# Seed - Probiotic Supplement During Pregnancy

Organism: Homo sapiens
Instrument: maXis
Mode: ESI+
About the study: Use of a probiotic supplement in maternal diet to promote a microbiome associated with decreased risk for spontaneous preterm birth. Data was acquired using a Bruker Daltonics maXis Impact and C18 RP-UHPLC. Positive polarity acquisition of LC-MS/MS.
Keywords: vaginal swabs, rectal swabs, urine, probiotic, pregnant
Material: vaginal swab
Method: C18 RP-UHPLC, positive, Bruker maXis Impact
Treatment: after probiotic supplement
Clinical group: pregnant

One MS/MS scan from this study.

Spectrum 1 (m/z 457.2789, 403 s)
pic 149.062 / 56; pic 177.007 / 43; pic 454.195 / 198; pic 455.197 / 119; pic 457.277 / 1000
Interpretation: Composition C22H42NaO8+; not identified further. A better scan would help confirm this.
